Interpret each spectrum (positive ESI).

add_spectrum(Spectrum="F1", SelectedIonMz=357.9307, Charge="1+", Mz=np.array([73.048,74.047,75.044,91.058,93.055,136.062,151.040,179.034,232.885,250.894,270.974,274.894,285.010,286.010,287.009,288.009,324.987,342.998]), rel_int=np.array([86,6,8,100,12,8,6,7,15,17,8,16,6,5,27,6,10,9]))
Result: Fragments with one fitting formula: 136.062 C5H6N5+, 93.055 C3H9O3+, 75.044 C3H7O2+.

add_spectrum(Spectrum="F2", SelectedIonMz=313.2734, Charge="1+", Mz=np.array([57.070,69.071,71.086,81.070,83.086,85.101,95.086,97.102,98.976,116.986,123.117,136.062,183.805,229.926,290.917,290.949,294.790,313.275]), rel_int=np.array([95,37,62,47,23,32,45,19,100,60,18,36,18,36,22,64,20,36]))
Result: Composition C19H37O3+; not identified further.
Fragment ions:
m/z 57.070 C4H9+
m/z 69.071 C5H9+
m/z 71.086 C5H11+
m/z 81.070 C6H9+
m/z 83.086 C6H11+
m/z 85.101 C6H13+
m/z 95.086 C7H11+
m/z 97.102 C7H13+
m/z 123.117 C9H15+
m/z 313.275 C19H37O3+ precursor

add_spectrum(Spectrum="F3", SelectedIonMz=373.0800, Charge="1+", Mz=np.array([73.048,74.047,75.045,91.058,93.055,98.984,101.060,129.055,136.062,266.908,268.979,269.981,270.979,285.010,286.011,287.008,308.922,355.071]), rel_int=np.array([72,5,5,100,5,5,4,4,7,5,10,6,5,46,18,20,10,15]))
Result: Reads as siloxane background ion.

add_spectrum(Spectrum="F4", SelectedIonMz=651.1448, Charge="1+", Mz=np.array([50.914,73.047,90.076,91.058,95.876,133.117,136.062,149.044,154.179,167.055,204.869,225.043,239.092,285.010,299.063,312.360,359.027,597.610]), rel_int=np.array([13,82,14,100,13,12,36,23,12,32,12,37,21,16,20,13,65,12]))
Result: Reads as siloxane background ion.

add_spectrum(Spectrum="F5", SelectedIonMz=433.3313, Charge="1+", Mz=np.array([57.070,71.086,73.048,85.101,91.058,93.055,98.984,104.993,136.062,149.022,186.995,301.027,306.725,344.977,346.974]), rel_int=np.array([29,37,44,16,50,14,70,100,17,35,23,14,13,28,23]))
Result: Fragments with one fitting formula: 136.062 C5H6N5+, 93.055 C3H9O3+, 85.101 C6H13+, 71.086 C5H11+, 57.070 C4H9+. Often a marker: 136.062 (protonated adenine); isomers are possible.

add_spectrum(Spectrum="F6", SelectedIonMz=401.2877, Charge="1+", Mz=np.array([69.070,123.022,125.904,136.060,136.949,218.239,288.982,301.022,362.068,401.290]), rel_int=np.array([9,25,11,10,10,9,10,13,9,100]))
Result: Tentative composition C20H42NaO6+. Another ion of the same compound would help confirm this.

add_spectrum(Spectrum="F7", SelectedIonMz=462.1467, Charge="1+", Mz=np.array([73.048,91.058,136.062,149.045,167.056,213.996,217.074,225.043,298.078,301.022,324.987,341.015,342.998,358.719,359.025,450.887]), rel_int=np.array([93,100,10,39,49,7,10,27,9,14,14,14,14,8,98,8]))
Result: Reads as siloxane background ion.

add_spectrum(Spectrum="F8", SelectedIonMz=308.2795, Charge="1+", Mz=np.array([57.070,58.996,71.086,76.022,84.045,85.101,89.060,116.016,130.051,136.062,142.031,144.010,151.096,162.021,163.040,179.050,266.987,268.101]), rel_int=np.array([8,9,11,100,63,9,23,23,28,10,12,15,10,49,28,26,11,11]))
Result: Tentative composition C16H38NO4+. Some main peaks are unassigned, so the spectrum may be mixed.

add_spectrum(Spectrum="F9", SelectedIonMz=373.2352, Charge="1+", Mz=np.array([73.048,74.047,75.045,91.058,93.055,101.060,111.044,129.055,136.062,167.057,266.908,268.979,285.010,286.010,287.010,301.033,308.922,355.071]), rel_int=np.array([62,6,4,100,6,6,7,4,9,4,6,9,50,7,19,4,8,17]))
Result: Reads as siloxane background ion.

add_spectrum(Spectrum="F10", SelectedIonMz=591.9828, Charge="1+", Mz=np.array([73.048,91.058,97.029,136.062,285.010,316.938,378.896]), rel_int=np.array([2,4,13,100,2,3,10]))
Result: Fragments with one fitting formula: 136.062 C5H6N5+, 97.029 C5H5O2+. Often a marker: 136.062 (protonated adenine); isomers are possible.

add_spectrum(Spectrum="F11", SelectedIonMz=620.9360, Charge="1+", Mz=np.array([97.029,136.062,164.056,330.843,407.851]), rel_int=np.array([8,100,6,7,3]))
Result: Fragments with one fitting formula: 136.062 C5H6N5+, 97.029 C5H5O2+. Often a marker: 136.062 (protonated adenine); isomers are possible.

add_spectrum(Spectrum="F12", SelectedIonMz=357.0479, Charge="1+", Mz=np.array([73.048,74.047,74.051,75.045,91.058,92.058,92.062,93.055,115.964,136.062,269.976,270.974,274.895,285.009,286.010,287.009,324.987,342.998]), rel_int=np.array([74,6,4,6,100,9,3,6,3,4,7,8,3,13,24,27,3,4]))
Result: Fragments with one fitting formula: 93.055 C3H9O3+, 75.045 C3H7O2+.

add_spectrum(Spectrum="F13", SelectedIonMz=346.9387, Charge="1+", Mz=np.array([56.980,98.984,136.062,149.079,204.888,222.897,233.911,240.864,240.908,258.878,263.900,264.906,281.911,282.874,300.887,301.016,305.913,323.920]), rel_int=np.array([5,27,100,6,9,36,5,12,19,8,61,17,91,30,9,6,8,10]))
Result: Reads as inorganic or metal-containing ion.

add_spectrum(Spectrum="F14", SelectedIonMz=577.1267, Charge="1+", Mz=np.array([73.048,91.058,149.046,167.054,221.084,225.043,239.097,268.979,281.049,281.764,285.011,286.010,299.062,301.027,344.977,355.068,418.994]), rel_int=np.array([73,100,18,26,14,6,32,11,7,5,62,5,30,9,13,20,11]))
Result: Reads as siloxane background ion.

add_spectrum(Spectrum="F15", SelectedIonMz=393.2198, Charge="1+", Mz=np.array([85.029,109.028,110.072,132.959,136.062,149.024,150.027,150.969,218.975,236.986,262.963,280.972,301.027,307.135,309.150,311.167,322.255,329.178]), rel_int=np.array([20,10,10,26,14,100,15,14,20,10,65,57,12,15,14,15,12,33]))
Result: Fragments with one fitting formula: 136.062 C5H6N5+, 110.072 C5H8N3+, 85.029 C4H5O2+.

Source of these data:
Organism listed for the study: Rattus norvegicus
Instrument: Thermo Q Exactive HF-X Orbitrap
Preparation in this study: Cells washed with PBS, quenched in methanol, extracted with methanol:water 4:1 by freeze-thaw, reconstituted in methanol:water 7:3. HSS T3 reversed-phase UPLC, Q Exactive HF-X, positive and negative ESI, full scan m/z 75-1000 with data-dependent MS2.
Method: positive ion mode, reversed phase HSS T3
Sample metadata: chromatography: Reversed phase; ACQUITY UPLC HSS T3 (100 x 2.1mm,1.8um); material: Rat H9C2 cell line
Data set: The metabolic effects of succinylation and desuccinylation of HADHB at lysine 292
